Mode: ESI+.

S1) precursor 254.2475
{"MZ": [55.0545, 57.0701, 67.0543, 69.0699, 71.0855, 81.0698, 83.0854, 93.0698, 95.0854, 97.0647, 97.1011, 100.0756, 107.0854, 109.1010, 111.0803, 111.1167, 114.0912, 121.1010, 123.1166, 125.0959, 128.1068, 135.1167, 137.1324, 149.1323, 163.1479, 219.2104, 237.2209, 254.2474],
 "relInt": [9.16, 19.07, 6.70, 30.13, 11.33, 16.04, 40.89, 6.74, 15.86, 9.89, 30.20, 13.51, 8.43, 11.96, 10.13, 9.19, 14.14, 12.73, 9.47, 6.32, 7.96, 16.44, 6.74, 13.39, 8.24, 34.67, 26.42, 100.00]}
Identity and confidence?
Ion C16H32NO+, likely [M+H]+ of C16H31NO; structure open. Confidence 0.75. It comes off at 7.2 min.
Peaks: m/z 254.2474 C16H32NO+ (precursor); m/z 237.2209 C16H29O+ (loss of NH3); m/z 219.2104 C16H27+ (loss of H2O + NH3); m/z 137.1324 C10H17+ (loss of C6H15NO); m/z 135.1167 C10H15+ (loss of C6H17NO); m/z 128.1068 C7H14NO+ (loss of C9H18); m/z 125.0959 C8H13O+ (loss of C8H19N); m/z 123.1166 C9H15+ (loss of C7H17NO); m/z 121.1010 C9H13+ (loss of C7H19NO); m/z 114.0912 C6H12NO+ (loss of C10H20); m/z 111.1167 C8H15+ (loss of C8H17NO); m/z 111.0803 C7H11O+ (loss of C9H21N); m/z 109.1010 C8H13+ (loss of C8H19NO); m/z 107.0854 C8H11+ (loss of C8H21NO); m/z 100.0756 C5H10NO+ (loss of C11H22); m/z 97.1011 C7H13+ (loss of C9H19NO); m/z 97.0647 C6H9O+ (loss of C10H23N); m/z 95.0854 C7H11+ (loss of C9H21NO); m/z 93.0698 C7H9+ (loss of C9H23NO); m/z 83.0854 C6H11+ (loss of C10H21NO); m/z 81.0698 C6H9+ (loss of C10H23NO); m/z 71.0855 C5H11+ (loss of C11H21NO); m/z 69.0699 C5H9+ (loss of C11H23NO); m/z 67.0543 C5H7+ (loss of C11H25NO); m/z 57.0701 C4H9+ (loss of C12H23NO); m/z 55.0545 C4H7+ (loss of C12H25NO)

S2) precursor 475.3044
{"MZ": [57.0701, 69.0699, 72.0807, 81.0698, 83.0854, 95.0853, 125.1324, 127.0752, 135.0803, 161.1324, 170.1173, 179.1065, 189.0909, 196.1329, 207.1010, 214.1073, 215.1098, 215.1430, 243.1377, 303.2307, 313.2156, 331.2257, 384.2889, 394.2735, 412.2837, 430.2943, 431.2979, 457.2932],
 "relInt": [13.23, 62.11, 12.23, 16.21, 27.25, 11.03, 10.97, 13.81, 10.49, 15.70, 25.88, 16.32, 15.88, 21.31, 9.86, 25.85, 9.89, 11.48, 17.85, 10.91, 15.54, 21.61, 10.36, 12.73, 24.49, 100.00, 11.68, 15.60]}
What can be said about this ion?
Ion C28H43O6+, likely [M+H]+ of C28H42O6; structure open. Confidence 0.76. It comes off at 7.2 min.
Peaks: m/z 457.2932 C28H41O5+ (loss of H2O); m/z 331.2257 C21H31O3+ (loss of C7H12O3); m/z 313.2156 C21H29O2+ (loss of C7H14O4); m/z 303.2307 C20H31O2+ (loss of C8H12O4); m/z 243.1377 C16H19O2+; m/z 215.1430 C15H19O+; m/z 207.1010 C12H15O3+; m/z 189.0909 C12H13O2+; m/z 179.1065 C11H15O2+; m/z 161.1324 C12H17+; m/z 135.0803 C9H11O+; m/z 127.0752 C7H11O2+; m/z 125.1324 C9H17+; m/z 95.0853 C7H11+; m/z 83.0854 C6H11+; m/z 81.0698 C6H9+; m/z 69.0699 C5H9+; m/z 57.0701 C4H9+

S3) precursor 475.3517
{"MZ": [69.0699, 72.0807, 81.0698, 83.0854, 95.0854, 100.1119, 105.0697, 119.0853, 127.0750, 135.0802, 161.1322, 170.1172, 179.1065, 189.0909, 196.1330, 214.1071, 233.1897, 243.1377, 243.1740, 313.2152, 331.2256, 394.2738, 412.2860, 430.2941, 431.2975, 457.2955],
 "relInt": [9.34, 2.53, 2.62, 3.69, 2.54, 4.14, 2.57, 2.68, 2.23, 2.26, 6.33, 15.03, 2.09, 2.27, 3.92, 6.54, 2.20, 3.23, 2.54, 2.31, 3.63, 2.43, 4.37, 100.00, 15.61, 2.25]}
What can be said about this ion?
Ion formula probably C28H47N2O4+. Confidence 0.63. It comes off at 7.3 min.
Peaks: m/z 430.2941 C26H40NO4+ (loss of C2H7N); m/z 214.1071 C10H16NO4+; m/z 170.1172 C9H16NO2+; m/z 161.1322 C12H17+; m/z 100.1119 C6H14N+; m/z 69.0699 C5H9+

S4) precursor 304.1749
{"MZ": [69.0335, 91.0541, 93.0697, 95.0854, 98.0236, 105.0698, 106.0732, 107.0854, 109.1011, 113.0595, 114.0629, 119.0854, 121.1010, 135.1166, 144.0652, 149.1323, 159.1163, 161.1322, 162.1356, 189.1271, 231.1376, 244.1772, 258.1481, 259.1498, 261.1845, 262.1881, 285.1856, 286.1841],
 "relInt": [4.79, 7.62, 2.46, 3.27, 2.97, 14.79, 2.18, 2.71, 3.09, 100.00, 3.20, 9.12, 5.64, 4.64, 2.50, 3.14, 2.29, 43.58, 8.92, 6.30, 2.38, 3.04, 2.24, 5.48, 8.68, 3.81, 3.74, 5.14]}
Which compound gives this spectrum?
[M+NH4]+ of C14H22O6; best candidate, uncertain: C=C(C)C(=O)OCCOCCOCCOC(=O)C(=C)C. Confidence 0.67. It comes off at 7.3 min.
Chance of each structure for C14H22O6 [M+NH4]+: C=C(C)C(=O)OCCOCCOCCOC(=O)C(=C)C 0.67; other 0.33
Peaks: m/z 189.1271 C13H17O+ (loss of CH9NO5); m/z 161.1322 C12H17+ (loss of C2H9NO6); m/z 135.1166 C10H15+ (loss of C4H11NO6); m/z 121.1010 C9H13+ (loss of C5H13NO6); m/z 119.0854 C9H11+ (loss of C5H15NO6); m/z 113.0595 C6H9O2+ (loss of C8H17NO4); m/z 105.0698 C8H9+ (loss of C6H17NO6); m/z 91.0541 C7H7+; m/z 69.0335 C4H5O+

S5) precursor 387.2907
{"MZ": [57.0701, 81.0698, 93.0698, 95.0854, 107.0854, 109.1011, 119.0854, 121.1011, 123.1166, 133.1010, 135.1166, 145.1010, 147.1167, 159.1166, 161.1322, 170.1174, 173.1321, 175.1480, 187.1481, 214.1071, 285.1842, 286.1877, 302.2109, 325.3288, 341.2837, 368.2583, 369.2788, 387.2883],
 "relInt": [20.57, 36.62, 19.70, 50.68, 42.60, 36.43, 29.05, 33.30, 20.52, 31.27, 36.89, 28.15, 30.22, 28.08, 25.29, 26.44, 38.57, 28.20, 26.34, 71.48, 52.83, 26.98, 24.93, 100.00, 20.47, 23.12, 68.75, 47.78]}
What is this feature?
The ion is C25H39O3+. Confidence 1.00. It comes off at 7.3 min.
Peaks: m/z 387.2883 C25H39O3+ (precursor); m/z 369.2788 C25H37O2+ (loss of H2O); m/z 341.2837 C24H37O+ (loss of CH2O2); m/z 285.1842 C19H25O2+ (loss of C6H14O); m/z 187.1481 C14H19+; m/z 175.1480 C13H19+; m/z 173.1321 C13H17+; m/z 161.1322 C12H17+; m/z 159.1166 C12H15+; m/z 147.1167 C11H15+; m/z 145.1010 C11H13+; m/z 135.1166 C10H15+; m/z 133.1010 C10H13+; m/z 123.1166 C9H15+; m/z 121.1011 C9H13+; m/z 119.0854 C9H11+; m/z 109.1011 C8H13+; m/z 107.0854 C8H11+; m/z 95.0854 C7H11+; m/z 93.0698 C7H9+; m/z 81.0698 C6H9+; m/z 57.0701 C4H9+

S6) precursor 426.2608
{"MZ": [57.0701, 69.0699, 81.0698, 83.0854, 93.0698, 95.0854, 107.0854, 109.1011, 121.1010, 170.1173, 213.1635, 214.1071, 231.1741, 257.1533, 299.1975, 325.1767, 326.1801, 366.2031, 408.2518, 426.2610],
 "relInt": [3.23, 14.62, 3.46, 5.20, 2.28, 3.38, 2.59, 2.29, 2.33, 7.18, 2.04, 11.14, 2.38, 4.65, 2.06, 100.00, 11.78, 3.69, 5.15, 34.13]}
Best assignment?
Ranked ion formulas (unconfirmed): C19H41NO7P+, score 0.77. The first would be C19H40NO7P as [M+H]+. Assuming C19H41NO7P+: peaks explained: 408.2518 C19H39NO6P+, 325.1767 C14H30O6P+, 214.1071 C10H16NO4+, 170.1173 C9H16NO2+, 83.0854 C6H11+, 69.0699 C5H9+. It comes off at 7.3 min.

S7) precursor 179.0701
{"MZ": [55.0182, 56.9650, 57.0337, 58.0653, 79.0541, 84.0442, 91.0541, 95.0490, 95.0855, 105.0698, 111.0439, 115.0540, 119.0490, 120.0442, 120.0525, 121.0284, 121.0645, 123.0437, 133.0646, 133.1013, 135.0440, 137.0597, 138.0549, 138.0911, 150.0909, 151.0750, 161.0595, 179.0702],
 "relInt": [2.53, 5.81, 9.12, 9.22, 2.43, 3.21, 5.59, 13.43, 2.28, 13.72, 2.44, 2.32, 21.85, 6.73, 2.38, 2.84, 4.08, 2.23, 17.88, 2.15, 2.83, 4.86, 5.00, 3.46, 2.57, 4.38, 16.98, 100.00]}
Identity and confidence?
Ion C10H11O3+, likely [M+H]+ of C10H10O3; structure open. Confidence 0.87. It comes off at 7.3 min.
Peaks: m/z 179.0702 C10H11O3+ (precursor); m/z 161.0595 C10H9O2+ (loss of H2O); m/z 151.0750 C9H11O2+ (loss of CO); m/z 137.0597 C8H9O2+ (loss of C2H2O); m/z 135.0440 C8H7O2+ (loss of C2H4O); m/z 133.0646 C9H9O+ (loss of CH2O2); m/z 123.0437 C7H7O2+ (loss of C3H4O); m/z 121.0645 C8H9O+ (loss of C2H2O2); m/z 121.0284 C7H5O2+ (loss of C3H6O); m/z 119.0490 C8H7O+ (loss of C2H4O2); m/z 115.0540 C9H7+ (loss of CH2O2 + H2O); m/z 111.0439 C6H7O2+ (loss of C4H4O); m/z 105.0698 C8H9+ (loss of C2H2O3); m/z 95.0855 C7H11+ (loss of C3O3); m/z 95.0490 C6H7O+ (loss of C4H4O2); m/z 91.0541 C7H7+ (loss of C3H4O3); m/z 79.0541 C6H7+ (loss of C4H4O3); m/z 57.0337 C3H5O+ (loss of C7H6O2); m/z 55.0182 C3H3O+ (loss of C7H8O2)

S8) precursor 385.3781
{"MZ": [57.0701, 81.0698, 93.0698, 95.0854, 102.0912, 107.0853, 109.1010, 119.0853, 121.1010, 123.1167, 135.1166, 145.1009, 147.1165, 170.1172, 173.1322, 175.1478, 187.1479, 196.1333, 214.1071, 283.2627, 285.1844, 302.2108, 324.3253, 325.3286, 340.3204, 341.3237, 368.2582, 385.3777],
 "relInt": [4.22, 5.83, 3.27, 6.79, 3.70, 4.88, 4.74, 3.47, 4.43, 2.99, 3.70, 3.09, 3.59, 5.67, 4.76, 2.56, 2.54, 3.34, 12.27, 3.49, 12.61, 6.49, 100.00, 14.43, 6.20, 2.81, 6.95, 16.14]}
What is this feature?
[M+H]+ of C23H48N2O2; a weak lead is N,N-dimethyl-3-(octadecanoylamino)propan-1-amine oxide, CCCCCCCCCCCCCCCCCC(=O)NCCC[N+](C)(C)[O-] or something close to it. A better scan would help confirm this. Confidence 0.52. It comes off at 7.3 min.
Chance of each structure for C23H48N2O2 [M+H]+: N,N-dimethyl-3-(octadecanoylamino)propan-1-amine oxide, CCCCCCCCCCCCCCCCCC(=O)NCCC[N+](C)(C)[O-] 0.52; CC(C)CCCCCCCCCCCCCCC(=O)NCCC[N+](C)(C)[O-] 0.04; other 0.44
Peaks: m/z 385.3777 C23H49N2O2+ (precursor); m/z 340.3204 C21H42NO2+ (loss of C2H7N); m/z 324.3253 C21H42NO+ (loss of C2H7NO); m/z 173.1322 C13H17+; m/z 170.1172 C9H16NO2+; m/z 121.1010 C9H13+; m/z 109.1010 C8H13+; m/z 107.0853 C8H11+; m/z 95.0854 C7H11+; m/z 81.0698 C6H9+; m/z 57.0701 C4H9+

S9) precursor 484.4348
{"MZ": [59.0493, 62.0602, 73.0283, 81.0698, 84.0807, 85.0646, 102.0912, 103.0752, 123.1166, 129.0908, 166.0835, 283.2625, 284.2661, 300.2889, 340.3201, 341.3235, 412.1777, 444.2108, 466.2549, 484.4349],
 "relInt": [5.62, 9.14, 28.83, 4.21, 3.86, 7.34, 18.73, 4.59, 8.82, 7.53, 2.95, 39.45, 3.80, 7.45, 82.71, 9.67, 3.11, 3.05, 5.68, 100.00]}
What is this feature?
Ion formula probably C29H58NO4+. Confidence 0.88. It comes off at 7.3 min.
Peaks: m/z 484.4349 C29H58NO4+ (precursor); m/z 340.3201 C21H42NO2+ (loss of C8H16O2); m/z 300.2889 C18H38NO2+ (loss of C11H20O2); m/z 283.2625 C18H35O2+; m/z 129.0908 C7H13O2+; m/z 123.1166 C9H15+; m/z 103.0752 C5H11O2+; m/z 102.0912 C5H12NO+; m/z 85.0646 C5H9O+; m/z 84.0807 C5H10N+; m/z 81.0698 C6H9+; m/z 73.0283 C3H5O2+; m/z 62.0602 C2H8NO+; m/z 59.0493 C3H7O+

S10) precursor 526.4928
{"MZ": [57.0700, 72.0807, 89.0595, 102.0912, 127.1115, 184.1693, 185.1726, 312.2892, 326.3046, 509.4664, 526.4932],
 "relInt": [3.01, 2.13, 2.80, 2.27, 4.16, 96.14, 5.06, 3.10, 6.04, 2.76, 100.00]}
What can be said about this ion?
Ion C31H64N3O3+, likely [M+H]+ of C31H63N3O3; structure open. Confidence 0.70. It comes off at 7.3 min.
Chance of each structure for C31H63N3O3 [M+H]+: CCCCCCCC(=O)NCCCNCCCCNC(=O)CCCCCCCCCCCCCCCO (in silico) 0.06; CCCCCCCCCCCCCC(O)CC(=O)NCCCCNCCCNC(=O)CCCCCCC (in silico) 0.04; other 0.90
Peaks: m/z 526.4932 C31H64N3O3+ (precursor); m/z 326.3046 C20H40NO2+; m/z 184.1693 C11H22NO+; m/z 127.1115 C8H15O+

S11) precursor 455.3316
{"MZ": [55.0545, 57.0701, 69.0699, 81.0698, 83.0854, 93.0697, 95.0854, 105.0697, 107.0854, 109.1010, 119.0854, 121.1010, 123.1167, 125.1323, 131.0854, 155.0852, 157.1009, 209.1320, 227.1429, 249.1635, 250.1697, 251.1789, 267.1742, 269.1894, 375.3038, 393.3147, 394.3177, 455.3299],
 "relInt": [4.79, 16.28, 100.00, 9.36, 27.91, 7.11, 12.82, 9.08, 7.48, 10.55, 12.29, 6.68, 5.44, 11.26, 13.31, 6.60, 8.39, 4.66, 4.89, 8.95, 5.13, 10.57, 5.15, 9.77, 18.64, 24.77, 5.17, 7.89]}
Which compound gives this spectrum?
Fragments with one fitting formula: 157.1009 C12H13+, 155.0852 C12H11+, 131.0854 C10H11+, 125.1323 C9H17+, 123.1167 C9H15+, 121.1010 C9H13+, 119.0854 C9H11+, 109.1010 C8H13+, 107.0854 C8H11+, 105.0697 C8H9+, 95.0854 C7H11+, 93.0697 C7H9+, 83.0854 C6H11+, 81.0698 C6H9+, 69.0699 C5H9+, 57.0701 C4H9+. Ranked ion formulas (unconfirmed): C33H43O+, score 0.31. It comes off at 7.3 min.

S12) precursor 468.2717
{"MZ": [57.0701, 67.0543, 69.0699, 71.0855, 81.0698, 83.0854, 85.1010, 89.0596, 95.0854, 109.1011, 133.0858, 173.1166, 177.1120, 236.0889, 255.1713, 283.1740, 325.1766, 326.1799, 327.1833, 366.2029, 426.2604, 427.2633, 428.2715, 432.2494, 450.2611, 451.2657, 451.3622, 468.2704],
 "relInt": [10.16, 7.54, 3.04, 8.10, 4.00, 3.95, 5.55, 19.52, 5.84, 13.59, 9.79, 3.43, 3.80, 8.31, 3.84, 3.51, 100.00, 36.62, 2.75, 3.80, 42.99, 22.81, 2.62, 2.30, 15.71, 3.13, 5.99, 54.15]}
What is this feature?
Ion formula probably C26H39NNaO5+. Confidence 0.59. It comes off at 7.3 min.
Peaks: m/z 468.2704 C26H39NNaO5+ (precursor); m/z 450.2611 C26H37NNaO4+ (loss of H2O); m/z 426.2604 C24H37NNaO4+ (loss of C2H2O); m/z 325.1766 C19H26NaO3+ (loss of C7H13NO2); m/z 236.0889 C10H15NNaO4+; m/z 109.1011 C8H13+; m/z 95.0854 C7H11+; m/z 85.1010 C6H13+; m/z 81.0698 C6H9+; m/z 71.0855 C5H11+; m/z 67.0543 C5H7+; m/z 57.0701 C4H9+

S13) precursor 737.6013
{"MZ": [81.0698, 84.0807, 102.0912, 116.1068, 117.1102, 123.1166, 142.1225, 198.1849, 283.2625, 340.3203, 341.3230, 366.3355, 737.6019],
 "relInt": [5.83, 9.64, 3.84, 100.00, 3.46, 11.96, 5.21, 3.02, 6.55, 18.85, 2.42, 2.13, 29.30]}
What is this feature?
Ranked ion formulas (unconfirmed): C43H81N2O7+, score 0.73. Assuming C43H81N2O7+: fragments: 340.3203 C21H42NO2+, 283.2625 C18H35O2+, 142.1225 C8H16NO+, 123.1166 C9H15+, 116.1068 C6H14NO+, 84.0807 C5H10N+, 81.0698 C6H9+. It comes off at 7.3 min.

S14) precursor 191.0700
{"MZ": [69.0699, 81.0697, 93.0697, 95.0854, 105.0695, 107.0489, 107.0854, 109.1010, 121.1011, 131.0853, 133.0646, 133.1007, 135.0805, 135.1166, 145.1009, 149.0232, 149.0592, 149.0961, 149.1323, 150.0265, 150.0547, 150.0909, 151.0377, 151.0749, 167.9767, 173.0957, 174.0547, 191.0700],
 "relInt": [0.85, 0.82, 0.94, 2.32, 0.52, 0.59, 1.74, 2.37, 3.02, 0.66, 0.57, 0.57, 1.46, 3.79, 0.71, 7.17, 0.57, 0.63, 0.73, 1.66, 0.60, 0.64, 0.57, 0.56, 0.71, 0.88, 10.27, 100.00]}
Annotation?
Probably not a sample metabolite as such: calcium adduct ion, CaC5H15N2O3+. A better scan would help confirm this. Confidence 0.73. It comes off at 7.4 min.

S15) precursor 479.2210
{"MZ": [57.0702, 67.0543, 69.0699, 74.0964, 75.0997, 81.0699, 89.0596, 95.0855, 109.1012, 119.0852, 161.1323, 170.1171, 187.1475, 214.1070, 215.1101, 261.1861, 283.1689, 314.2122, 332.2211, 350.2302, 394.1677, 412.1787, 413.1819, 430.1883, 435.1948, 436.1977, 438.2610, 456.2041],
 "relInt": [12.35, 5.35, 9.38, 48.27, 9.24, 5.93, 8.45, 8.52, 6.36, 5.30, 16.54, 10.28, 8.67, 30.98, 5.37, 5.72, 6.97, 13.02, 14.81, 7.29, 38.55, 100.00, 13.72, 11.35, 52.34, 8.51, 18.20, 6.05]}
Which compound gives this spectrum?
Fragments with one fitting formula: 170.1171 C9H16NO2+, 161.1323 C12H17+, 119.0852 C9H11+, 109.1012 C8H13+, 95.0855 C7H11+, 89.0596 C4H9O2+, 81.0699 C6H9+, 74.0964 C4H12N+, 69.0699 C5H9+, 67.0543 C5H7+, 57.0702 C4H9+. It comes off at 7.4 min.

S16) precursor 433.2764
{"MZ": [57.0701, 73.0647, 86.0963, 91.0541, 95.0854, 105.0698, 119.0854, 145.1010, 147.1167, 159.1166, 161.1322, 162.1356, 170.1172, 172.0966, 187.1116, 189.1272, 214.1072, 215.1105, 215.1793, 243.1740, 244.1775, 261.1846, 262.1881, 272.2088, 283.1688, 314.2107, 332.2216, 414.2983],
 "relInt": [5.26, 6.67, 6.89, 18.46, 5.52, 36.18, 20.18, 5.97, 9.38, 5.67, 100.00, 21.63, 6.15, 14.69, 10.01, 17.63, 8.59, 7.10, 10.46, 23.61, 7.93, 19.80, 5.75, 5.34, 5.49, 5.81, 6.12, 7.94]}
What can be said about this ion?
Fragments with one fitting formula: 172.0966 C8H14NO3+, 170.1172 C9H16NO2+, 161.1322 C12H17+, 159.1166 C12H15+, 147.1167 C11H15+, 145.1010 C11H13+, 119.0854 C9H11+, 105.0698 C8H9+, 95.0854 C7H11+, 91.0541 C7H7+, 86.0963 C5H12N+, 73.0647 C4H9O+, 57.0701 C4H9+. It comes off at 7.4 min.

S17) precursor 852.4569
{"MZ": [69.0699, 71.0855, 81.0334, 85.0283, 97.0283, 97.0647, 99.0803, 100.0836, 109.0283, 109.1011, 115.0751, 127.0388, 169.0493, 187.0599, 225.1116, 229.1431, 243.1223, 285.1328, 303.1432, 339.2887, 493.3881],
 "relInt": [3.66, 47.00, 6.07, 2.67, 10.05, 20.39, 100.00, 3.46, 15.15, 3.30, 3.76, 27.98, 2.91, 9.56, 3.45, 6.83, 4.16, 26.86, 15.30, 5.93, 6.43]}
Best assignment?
Ion formula probably C40H70NO18+. Another ion of the same compound would help confirm this. Confidence 0.66. It comes off at 7.4 min.
Peaks: m/z 493.3881 C30H53O5+; m/z 339.2887 C21H39O3+; m/z 303.1432 C14H23O7+; m/z 285.1328 C14H21O6+; m/z 243.1223 C12H19O5+; m/z 229.1431 C12H21O4+; m/z 187.0599 C8H11O5+; m/z 127.0388 C6H7O3+; m/z 109.0283 C6H5O2+; m/z 99.0803 C6H11O+; m/z 97.0647 C6H9O+; m/z 97.0283 C5H5O2+; m/z 81.0334 C5H5O+; m/z 71.0855 C5H11+

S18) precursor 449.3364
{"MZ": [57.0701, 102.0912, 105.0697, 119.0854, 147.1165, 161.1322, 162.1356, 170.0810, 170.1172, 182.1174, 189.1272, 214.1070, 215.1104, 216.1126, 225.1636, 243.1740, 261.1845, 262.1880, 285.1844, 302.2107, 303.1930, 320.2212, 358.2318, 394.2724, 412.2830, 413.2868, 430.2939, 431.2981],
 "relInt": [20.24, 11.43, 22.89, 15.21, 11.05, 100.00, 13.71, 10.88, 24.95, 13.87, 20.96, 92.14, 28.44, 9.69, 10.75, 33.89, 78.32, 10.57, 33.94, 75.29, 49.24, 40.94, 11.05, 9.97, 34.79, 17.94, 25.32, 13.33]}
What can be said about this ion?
Fragments with one fitting formula: 170.1172 C9H16NO2+, 170.0810 C8H12NO3+, 161.1322 C12H17+, 147.1165 C11H15+, 119.0854 C9H11+, 105.0697 C8H9+, 102.0912 C5H12NO+, 57.0701 C4H9+. Ranked ion formulas (unconfirmed): C26H45N2O4+, score 0.32. It comes off at 7.4 min.

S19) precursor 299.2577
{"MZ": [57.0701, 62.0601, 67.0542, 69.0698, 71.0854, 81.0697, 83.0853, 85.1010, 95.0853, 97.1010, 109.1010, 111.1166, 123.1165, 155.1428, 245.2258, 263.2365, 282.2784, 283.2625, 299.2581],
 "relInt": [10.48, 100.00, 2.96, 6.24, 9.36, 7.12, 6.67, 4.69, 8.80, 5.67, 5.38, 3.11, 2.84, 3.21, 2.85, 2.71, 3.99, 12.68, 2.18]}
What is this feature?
The ion is C18H35O3+. A better scan would help confirm this. Some main peaks are unassigned, so the spectrum may be mixed. It comes off at 7.4 min.

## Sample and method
Organism or sample type: Alternaria
Acquired on: Q Exactive
Run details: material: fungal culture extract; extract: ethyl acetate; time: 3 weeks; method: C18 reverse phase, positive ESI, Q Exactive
Dataset: Chemical and Genetic Fungal Diversity
